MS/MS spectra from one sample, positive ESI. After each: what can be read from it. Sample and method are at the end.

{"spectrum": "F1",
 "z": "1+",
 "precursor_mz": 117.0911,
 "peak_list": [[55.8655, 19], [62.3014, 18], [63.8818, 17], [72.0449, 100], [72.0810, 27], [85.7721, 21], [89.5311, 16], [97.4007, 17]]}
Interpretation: Likely formula C6H12O2 ([M+H]+, ion C6H13O2+). Much of the strong signal is not assigned to this ion. tR 16.8 min. Collision energy 35.

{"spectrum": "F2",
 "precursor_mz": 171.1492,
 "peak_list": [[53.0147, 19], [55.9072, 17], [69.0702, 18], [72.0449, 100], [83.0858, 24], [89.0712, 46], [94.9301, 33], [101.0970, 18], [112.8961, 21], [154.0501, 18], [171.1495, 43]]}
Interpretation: Tentatively 3-Cyclohexyl-1,1-dimethylurea, CN(C)C(=O)NC1CCCCC1 (C9H18N2O, [M+H]+). Confidence 0.58. tR 16.8 min. Collision energy 35.
Ranked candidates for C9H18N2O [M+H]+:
0.58 3-Cyclohexyl-1,1-dimethylurea, CN(C)C(=O)NC1CCCCC1
0.05 N,N,4,4,6-pentamethyl-5,6-dihydro-1,3-oxazin-2-amine, CC1CC(C)(C)N=C(N(C)C)O1
0.37 something else
Peak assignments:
69.0702 = C5H9+ (C4H10N2O lost)
72.0449 = C3H6NO+ (C6H13N lost)
83.0858 = C6H11+ (C3H8N2O lost)
89.0712 = C3H9N2O+ (C6H10 lost)
101.0970 = C6H13O+ (C3H6N2 lost)
171.1495 = precursor

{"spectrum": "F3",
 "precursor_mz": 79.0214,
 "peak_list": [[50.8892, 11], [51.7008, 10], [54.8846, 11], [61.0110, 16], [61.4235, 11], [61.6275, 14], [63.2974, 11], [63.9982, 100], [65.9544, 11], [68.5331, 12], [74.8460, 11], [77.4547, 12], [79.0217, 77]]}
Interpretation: Tentative composition C2H7OS+. Confidence 0.80. tR 16.9 min. Collision energy 35.
Ranked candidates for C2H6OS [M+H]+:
0.07 Dimethyl sulfoxide, C[S+](C)[O-]
0.05 2-Mercaptoethanol, OCCS
0.88 something else
Peak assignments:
61.0110 = C2H5S+ (H2O lost)
79.0217 = precursor

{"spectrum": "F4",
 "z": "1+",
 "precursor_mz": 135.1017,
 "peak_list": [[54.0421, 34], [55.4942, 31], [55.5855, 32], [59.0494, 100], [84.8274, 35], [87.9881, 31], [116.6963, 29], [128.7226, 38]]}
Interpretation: Likely formula C6H14O3 ([M+H]+, ion C6H15O3+). Much of the strong signal is not assigned to this ion. tR 16.9 min. Collision energy 35.

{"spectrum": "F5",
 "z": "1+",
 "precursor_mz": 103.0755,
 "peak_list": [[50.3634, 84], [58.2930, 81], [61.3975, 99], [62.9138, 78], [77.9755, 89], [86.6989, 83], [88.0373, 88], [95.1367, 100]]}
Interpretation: Likely formula C5H10O2 ([M+H]+, ion C5H11O2+). Much of the strong signal is not assigned to this ion. tR 16.8 min. Collision energy 35.

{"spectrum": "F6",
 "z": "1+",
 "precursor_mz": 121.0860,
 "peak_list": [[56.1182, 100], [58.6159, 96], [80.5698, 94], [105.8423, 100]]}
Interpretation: Tentative composition C5H13O3+. A better scan would help confirm this. Much of the strong signal is not assigned to this ion. tR 16.8 min. Collision energy 35.

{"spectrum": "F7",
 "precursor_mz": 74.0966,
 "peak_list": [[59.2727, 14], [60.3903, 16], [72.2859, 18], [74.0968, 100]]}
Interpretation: Tentative composition C4H12N+. A better scan would help confirm this. tR 16.9 min. Collision energy 35.

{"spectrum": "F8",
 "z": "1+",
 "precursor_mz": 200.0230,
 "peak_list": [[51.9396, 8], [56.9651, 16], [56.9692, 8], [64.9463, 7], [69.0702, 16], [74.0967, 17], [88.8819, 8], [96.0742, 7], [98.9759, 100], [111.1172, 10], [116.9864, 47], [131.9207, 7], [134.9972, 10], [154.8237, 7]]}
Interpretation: Likely inorganic or metal-containing ion. Confidence 0.80. tR 16.8 min. Collision energy 35.

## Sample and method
Organism or sample type: Vibrio cholerae
Acquired on: Thermo Fusion Orbitrap
Study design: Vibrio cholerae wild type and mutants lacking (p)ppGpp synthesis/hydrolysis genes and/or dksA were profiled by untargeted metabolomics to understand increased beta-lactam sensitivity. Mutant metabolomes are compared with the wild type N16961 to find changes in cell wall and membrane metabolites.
Method: hilic pos
Strain: N16961 background
Material: bacterial cells
Sample: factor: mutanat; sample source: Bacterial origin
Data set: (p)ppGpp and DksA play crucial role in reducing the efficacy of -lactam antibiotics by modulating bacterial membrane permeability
